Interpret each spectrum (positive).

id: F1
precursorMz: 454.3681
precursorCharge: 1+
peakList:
  57.0707: 12  # C4H9+
  74.0971: 85  # C4H12N+
  95.9470: 6
  160.9640: 6
  203.1429: 6  # C14H19O+
  219.1744: 100  # C15H23O+
Ion formula probably C30H48NO2+. Confidence 0.85. RT = 9.2 min

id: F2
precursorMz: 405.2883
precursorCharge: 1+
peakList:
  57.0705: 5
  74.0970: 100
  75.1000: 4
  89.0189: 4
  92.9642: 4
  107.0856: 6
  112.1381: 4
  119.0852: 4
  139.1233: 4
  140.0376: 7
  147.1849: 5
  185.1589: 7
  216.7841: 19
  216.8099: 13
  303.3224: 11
Small ions: 107.0856 C8H11+, 74.0970 C4H12N+. RT = 9.1 min

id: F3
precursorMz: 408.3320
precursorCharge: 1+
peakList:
  57.0705: 13  # C4H9+
  63.9446: 5
  74.0970: 100  # C4H12N+
  103.0348: 5
  141.0958: 6
  167.8774: 5
  194.1187: 6  # C11H16NO2+
  241.0656: 5
  303.3261: 9
  382.2997: 6
Ion formula probably C21H46NO6+. Another ion of the same compound would help confirm this. Confidence 0.68. RT = 9.2 min

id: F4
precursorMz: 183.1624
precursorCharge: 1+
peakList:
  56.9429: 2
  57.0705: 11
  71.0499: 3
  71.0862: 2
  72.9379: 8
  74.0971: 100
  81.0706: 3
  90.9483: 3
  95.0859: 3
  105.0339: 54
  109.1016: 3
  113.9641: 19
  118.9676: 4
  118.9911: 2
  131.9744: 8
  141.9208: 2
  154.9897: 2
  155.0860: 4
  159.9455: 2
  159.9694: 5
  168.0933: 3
Small ions: 74.0971 C4H12N+. RT = 9.1 min

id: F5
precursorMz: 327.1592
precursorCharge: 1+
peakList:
  57.0706: 17  # C4H9+
  67.0548: 6  # C5H7+
  69.0703: 6  # C5H9+
  81.0702: 8  # C6H9+
  85.1015: 8  # C6H13+
  89.0599: 5
  93.0704: 7  # C7H9+
  95.0859: 4  # C7H11+
  97.1015: 4  # C7H13+
  98.9849: 21
  113.0962: 8  # C7H13O+
  121.1016: 13  # C9H13+
  139.1116: 10  # C9H15O+
  183.1381: 5
  212.0834: 5  # C14H12O2+•
  227.1059: 13
  271.0974: 12  # C16H15O4+ loss of C4H8
  277.2159: 8
  283.1704: 7  # C19H23O2+ loss of CO2
  297.1117: 7
  312.1351: 5
  327.1588: 100  # C20H23O4+ precursor
Ion C20H23O4+, likely [M+H]+ of C20H22O4; structure open. Confidence 0.81. RT = 9.1 min.
Possible structures for C20H22O4 [M+H]+ (probability): CC(C)(C)c1cc(O)c2c(c1)OC(C)(C)c1ccc(C(=O)O)cc1-2: 12%; CC(C)(C)C1=CC(=O)C=C(C2=CC(=O)C=C(C(C)(C)C)C2=O)C1=O: 4%; CC(C)(C)C1=CC(=O)C(C2=CC(=O)C(C(C)(C)C)=CC2=O)=CC1=O: 4%; not listed: 80%

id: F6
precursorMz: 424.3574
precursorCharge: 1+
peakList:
  57.0706: 6  # C4H9+
  74.0970: 26  # C4H12N+
  89.0600: 2
  130.1593: 13  # C8H20N+
  177.1275: 5  # C12H17O+
  218.0678: 8
  295.2057: 100  # C21H27O+
  295.2449: 3
Ion C29H46NO+, likely [M+H]+ of C29H45NO; structure open. Confidence 0.70. RT = 9.2 min.
Possible structures for C29H45NO [M+H]+ (probability): CC(C)(C)c1cc(C(c2ccccc2)N(C(C)(C)C)C(C)(C)C)c(O)c(C(C)(C)C)c1 (in silico): 8%; 2,6-ditert-butyl-4-[(dibutylamino)-phenylmethyl]phenol, CCCCN(CCCC)C(c1ccccc1)c1cc(C(C)(C)C)c(O)c(C(C)(C)C)c1: 6%; not listed: 86%

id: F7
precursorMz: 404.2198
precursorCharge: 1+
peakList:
  57.0706: 7  # C4H9+
  74.0970: 100  # C4H12N+
  75.1003: 14
  95.0048: 4
  134.0963: 5  # C9H12N+
  140.0374: 31
  170.9300: 4
  177.2241: 5
  303.3392: 6
Ion formula probably C21H35KNO4+. Another ion of the same compound would help confirm this. Confidence 0.63. RT = 9.1 min

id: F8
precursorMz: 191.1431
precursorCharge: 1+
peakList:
  57.0705: 26  # C4H9+
  69.0705: 9  # C5H9+
  83.0860: 12  # C6H11+
  93.0702: 11  # C7H9+ loss of C6H10O
  105.0706: 11  # C8H9+ loss of C5H10O
  107.0856: 27  # C8H11+ loss of C5H8O
  116.9664: 31
  119.0857: 19  # C9H11+ loss of C4H8O
  121.1012: 25  # C9H13+ loss of C4H6O
  133.1014: 9  # C10H13+ loss of C3H6O
  135.1169: 66  # C10H15+ loss of C3H4O
  139.9820: 55
  145.1018: 12  # C11H13+ loss of C2H6O
  149.1322: 9  # C11H17+ loss of C2H2O
  154.9692: 14
  159.1176: 10  # C12H15+ loss of CH4O
  161.1324: 31  # C12H17+ loss of CH2O
  163.1120: 34  # C11H15O+ loss of C2H4
  167.9771: 70
  168.9411: 9
  173.0961: 15
  191.1431: 100  # C13H19O+ precursor
Composition C13H19O+; not identified further. Possibly formed in the source. Confidence 1.00. RT = 9.0 min

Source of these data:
Source given for the study: environmental samples
Instrument: Q Exactive HF
Preparation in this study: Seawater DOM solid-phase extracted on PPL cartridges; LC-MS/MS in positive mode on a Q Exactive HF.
Sample: material: seawater dissolved organic matter; method: LC-MS/MS positive mode, Q Exactive HF; extract: PPL solid-phase extraction; setting: incubation experiment E3
Dataset: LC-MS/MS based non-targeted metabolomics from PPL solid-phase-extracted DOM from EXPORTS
